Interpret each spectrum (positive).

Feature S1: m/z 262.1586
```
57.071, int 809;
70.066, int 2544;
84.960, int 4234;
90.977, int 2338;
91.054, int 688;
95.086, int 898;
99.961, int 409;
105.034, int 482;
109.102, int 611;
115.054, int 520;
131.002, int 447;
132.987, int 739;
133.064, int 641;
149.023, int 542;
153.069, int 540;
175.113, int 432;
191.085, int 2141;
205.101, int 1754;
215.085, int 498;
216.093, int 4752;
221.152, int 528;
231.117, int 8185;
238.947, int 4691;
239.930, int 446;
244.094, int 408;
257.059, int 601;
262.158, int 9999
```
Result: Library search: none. No formula scored well. Neutral losses: CH5N to 231.117. Fragments with one fitting formula: 115.054 C9H7+, 109.102 C8H13+, 95.086 C7H11+, 91.054 C7H7+, 70.066 C4H8N+, 57.071 C4H9+. Often a marker: 70.066 (proline immonium); isomers are possible. RT 4.4 min.

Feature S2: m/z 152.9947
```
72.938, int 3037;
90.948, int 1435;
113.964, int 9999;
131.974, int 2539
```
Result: Reads as inorganic or metal-containing ion. RT 4.5 min.

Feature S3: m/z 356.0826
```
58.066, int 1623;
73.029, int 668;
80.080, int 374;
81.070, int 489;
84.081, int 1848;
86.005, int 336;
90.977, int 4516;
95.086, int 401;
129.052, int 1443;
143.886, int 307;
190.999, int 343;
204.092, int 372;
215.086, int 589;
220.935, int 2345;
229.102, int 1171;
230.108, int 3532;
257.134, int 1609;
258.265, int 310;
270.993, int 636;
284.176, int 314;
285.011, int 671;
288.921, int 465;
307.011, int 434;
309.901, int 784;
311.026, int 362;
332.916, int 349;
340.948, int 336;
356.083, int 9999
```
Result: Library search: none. No formula scored well. Fragments with one fitting formula: 95.086 C7H11+, 84.081 C5H10N+, 81.070 C6H9+, 73.029 C3H5O2+, 58.066 C3H8N+. Often a marker: 84.081 (lysine or pipecolate immonium); isomers are possible. RT 5.0 min.

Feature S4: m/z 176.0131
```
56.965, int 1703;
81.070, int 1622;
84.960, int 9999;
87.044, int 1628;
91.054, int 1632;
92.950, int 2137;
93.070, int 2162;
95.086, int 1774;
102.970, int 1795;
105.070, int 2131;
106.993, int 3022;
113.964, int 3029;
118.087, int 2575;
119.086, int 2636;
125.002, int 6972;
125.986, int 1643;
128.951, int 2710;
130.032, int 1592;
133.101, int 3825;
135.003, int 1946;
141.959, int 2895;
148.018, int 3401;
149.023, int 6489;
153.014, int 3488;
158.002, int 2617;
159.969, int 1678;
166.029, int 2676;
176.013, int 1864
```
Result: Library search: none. No formula scored well. Neutral losses: H2O to 158.002, CO to 148.018. RT 5.1 min.

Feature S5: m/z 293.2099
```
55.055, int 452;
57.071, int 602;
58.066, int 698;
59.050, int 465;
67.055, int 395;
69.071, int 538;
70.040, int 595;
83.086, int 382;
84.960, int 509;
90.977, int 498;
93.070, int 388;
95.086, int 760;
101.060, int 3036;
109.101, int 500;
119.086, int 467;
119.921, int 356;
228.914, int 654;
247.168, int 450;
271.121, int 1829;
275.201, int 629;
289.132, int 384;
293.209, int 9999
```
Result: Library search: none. No formula scored well. Neutral losses: H2O to 275.201, C2H6O to 247.168. Fragments with one fitting formula: 119.086 C9H11+, 109.101 C8H13+, 101.060 C5H9O2+, 95.086 C7H11+, 93.070 C7H9+, 83.086 C6H11+, 69.071 C5H9+, 67.055 C5H7+, 59.050 C3H7O+, 58.066 C3H8N+, 57.071 C4H9+, 55.055 C4H7+. RT 5.2 min.

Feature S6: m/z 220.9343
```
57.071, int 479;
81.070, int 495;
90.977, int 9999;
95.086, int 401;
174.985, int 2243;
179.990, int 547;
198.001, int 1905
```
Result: Reads as inorganic or metal-containing ion. RT 5.6 min.

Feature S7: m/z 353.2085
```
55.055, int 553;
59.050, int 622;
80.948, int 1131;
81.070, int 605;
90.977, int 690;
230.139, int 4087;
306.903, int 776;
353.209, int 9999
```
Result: The ion is C18H34KO4+. Another ion of the same compound would help confirm this. RT 5.9 min.

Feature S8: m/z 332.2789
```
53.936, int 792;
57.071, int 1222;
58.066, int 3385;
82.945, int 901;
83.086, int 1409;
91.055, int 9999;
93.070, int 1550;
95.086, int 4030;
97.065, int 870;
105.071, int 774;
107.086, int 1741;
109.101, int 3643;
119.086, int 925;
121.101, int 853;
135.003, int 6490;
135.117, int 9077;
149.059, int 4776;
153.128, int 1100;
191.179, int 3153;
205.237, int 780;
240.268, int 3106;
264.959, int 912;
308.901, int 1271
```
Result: The ion is C18H38NO4+. This scan alone may not settle the call. RT 6.1 min.
Fragment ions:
57.071 C4H9+
83.086 C6H11+
91.055 C7H7+
93.070 C7H9+
95.086 C7H11+
97.065 C6H9O+
105.071 C8H9+
107.086 C8H11+
109.101 C8H13+
119.086 C9H11+
121.101 C9H13+
135.117 C10H15+
153.128 C10H17O+
240.268 C16H34N+ (C2H4O4 lost)

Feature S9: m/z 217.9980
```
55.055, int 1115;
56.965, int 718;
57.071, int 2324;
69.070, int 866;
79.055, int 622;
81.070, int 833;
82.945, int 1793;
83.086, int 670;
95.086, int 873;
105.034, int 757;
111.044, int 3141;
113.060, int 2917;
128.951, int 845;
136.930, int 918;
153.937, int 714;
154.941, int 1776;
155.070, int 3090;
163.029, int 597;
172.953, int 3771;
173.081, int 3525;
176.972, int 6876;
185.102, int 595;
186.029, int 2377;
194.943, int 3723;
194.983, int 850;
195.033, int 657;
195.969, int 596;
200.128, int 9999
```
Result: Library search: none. No formula scored well. RT 6.1 min.

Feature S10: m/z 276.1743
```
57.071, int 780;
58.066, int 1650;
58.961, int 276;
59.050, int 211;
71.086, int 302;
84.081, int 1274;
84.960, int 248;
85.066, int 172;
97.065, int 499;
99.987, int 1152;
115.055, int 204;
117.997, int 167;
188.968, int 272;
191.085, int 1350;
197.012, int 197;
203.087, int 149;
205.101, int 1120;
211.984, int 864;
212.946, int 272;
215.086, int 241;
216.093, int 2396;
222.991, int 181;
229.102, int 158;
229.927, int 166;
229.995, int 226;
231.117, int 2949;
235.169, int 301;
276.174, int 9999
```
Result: [M+H]+ of C20H21N, probably cyclobenzaprine, CN(C)CCC=C1c2ccccc2C=Cc2ccccc21. Class: Dibenzocycloheptenes. RT 6.4 min.
Candidates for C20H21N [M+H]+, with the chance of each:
71% cyclobenzaprine, CN(C)CCC=C1c2ccccc2C=Cc2ccccc21
29% none of these
Fragment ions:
57.071 C4H9+
58.066 C3H8N+ dimethyliminium
71.086 C5H11+
84.081 C5H10N+
115.055 C9H7+
191.085 C15H11+ (C5H11N lost)
203.087 C16H11+ (C4H11N lost)
205.101 C16H13+ (C4H9N lost)
216.093 C17H12+•
231.117 C18H15+ (C2H7N lost)
276.174 precursor

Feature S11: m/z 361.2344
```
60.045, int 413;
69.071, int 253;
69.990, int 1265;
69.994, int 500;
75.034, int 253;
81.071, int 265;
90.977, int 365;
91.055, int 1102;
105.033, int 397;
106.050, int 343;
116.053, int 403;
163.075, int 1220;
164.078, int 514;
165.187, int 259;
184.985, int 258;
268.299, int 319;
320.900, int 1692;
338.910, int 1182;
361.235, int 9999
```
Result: Best ion formula, uncertain: C20H34NaO4+. This scan alone may not settle the call. RT 6.8 min.

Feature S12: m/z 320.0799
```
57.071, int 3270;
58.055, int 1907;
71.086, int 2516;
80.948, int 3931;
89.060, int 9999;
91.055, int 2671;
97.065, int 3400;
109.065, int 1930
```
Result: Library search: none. No formula scored well. Fragments with one fitting formula: 109.065 C7H9O+, 91.055 C7H7+, 89.060 C4H9O2+, 71.086 C5H11+, 57.071 C4H9+. Often a marker: 91.055 (benzyl or tropylium), 89.060 (polyethylene glycol unit); isomers are possible. RT 6.9 min.

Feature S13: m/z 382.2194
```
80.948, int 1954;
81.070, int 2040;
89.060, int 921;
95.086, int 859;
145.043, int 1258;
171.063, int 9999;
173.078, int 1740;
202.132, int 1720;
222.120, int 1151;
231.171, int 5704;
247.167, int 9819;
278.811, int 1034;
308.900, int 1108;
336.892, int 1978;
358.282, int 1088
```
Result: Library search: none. No formula scored well. Fragments with one fitting formula: 95.086 C7H11+, 89.060 C4H9O2+, 81.070 C6H9+. RT 7.1 min.

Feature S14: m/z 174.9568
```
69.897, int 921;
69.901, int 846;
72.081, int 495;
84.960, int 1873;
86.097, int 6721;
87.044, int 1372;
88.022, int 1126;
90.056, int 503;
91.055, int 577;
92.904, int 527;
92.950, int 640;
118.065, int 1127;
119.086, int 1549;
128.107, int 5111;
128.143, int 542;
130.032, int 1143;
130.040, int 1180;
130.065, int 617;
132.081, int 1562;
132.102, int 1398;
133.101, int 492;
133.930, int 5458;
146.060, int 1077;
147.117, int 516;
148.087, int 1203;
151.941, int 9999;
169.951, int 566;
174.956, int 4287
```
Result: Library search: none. No formula scored well. RT 7.4 min.

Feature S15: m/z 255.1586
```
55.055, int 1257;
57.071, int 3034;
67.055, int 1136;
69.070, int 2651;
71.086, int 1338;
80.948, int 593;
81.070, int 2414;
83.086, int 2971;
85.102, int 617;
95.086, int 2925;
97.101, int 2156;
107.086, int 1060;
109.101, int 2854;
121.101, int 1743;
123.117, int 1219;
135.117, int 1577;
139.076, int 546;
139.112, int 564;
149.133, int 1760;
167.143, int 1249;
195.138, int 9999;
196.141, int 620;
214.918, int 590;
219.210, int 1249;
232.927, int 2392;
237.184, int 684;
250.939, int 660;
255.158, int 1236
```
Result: C14H23O4+; most likely C14H22O4 as [M+H]+. No structure assigned. RT 7.6 min.
Fragment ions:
55.055 C4H7+
57.071 C4H9+
67.055 C5H7+
69.070 C5H9+
71.086 C5H11+
81.070 C6H9+
83.086 C6H11+
85.102 C6H13+
95.086 C7H11+
97.101 C7H13+
107.086 C8H11+
109.101 C8H13+
121.101 C9H13+
123.117 C9H15+
135.117 C10H15+
139.076 C8H11O2+
139.112 C9H15O+
149.133 C11H17+
167.143 C11H19O+ (C3H4O3 lost)
195.138 C12H19O2+ (C2H4O2 lost)
255.158 precursor

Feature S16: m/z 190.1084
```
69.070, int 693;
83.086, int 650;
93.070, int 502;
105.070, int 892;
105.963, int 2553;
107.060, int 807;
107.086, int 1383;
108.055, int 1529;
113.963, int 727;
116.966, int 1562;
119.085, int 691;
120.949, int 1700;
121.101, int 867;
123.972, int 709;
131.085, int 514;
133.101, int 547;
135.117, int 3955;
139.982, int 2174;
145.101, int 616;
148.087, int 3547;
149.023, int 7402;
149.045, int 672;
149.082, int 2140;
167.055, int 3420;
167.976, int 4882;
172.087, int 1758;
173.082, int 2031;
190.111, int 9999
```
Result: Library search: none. No formula scored well. Neutral losses: NH3 to 173.082. Fragments with one fitting formula: 148.087 C8H10N3+, 145.101 C11H13+, 133.101 C10H13+, 131.085 C10H11+, 121.101 C9H13+, 119.085 C9H11+, 108.055 C5H6N3+, 107.060 C6H7N2+, 83.086 C6H11+, 69.070 C5H9+. RT 7.7 min.

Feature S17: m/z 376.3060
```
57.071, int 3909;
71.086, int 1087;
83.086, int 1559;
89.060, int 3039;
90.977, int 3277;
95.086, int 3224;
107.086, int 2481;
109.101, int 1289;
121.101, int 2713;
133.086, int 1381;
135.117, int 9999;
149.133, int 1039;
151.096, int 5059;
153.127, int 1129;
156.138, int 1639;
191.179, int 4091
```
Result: C20H42NO5+; most likely C20H38O5 as [M+NH4]+. No structure assigned. RT 9.3 min.
Fragment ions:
57.071 C4H9+
71.086 C5H11+
83.086 C6H11+
95.086 C7H11+
107.086 C8H11+
109.101 C8H13+
121.101 C9H13+
135.117 C10H15+
149.133 C11H17+
151.096 C6H15O4+
153.127 C10H17O+
156.138 C9H18NO+
191.179 C14H23+

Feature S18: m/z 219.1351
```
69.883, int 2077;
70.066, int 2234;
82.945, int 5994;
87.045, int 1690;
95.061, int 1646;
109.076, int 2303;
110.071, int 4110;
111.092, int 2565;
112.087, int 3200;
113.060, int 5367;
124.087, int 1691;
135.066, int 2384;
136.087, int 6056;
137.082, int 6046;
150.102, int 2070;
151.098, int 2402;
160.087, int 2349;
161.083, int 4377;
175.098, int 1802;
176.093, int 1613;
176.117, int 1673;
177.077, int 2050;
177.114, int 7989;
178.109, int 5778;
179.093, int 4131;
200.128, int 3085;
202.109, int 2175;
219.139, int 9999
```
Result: The ion at 110.071 would be the monomer if this is a proton-bound dimer. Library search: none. Tentative formulas, best first: C10H15N6+ (score 0.43, explains 74%). Neutral losses: NH3 to 202.109. Fragments with one fitting formula: 160.087 C9H10N3+, 150.102 C8H12N3+, 136.087 C7H10N3+, 124.087 C6H10N3+, 112.087 C5H10N3+, 111.092 C6H11N2+, 110.071 C5H8N3+, 87.045 C4H7O2+, 70.066 C4H8N+. Often a marker: 110.071 (histidine immonium), 70.066 (proline immonium); isomers are possible. RT 9.4 min.

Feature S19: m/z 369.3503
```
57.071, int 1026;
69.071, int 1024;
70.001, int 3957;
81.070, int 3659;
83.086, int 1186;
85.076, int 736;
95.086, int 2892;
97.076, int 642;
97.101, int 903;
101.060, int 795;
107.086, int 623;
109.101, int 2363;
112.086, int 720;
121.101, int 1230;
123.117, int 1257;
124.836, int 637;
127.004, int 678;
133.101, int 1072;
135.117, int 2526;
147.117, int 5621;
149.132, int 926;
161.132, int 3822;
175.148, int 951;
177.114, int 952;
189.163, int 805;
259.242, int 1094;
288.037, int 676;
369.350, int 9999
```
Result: [M+H-2H2O]+ of C27H48O2; a weak lead is 5-beta-cholestan-3-beta,6-beta-diol, CC(C)CCCC(C)C1CCC2C3CC(O)C4CC(O)CCC4(C)C3CCC12C or something close to it. Class: Steroids and steroid derivatives. RT 10.0 min.
Fragment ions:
57.071 C4H9+
69.071 C5H9+
81.070 C6H9+
83.086 C6H11+
95.086 C7H11+
97.101 C7H13+
107.086 C8H11+
109.101 C8H13+
121.101 C9H13+
123.117 C9H15+
133.101 C10H13+
135.117 C10H15+
147.117 C11H15+
149.132 C11H17+
161.132 C12H17+
175.148 C13H19+
259.242 C19H31+
369.350 precursor

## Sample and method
Mass spectrometer: Q Exactive
Method: C18 positive ESI Q Exactive Plus
Run type: standard
Data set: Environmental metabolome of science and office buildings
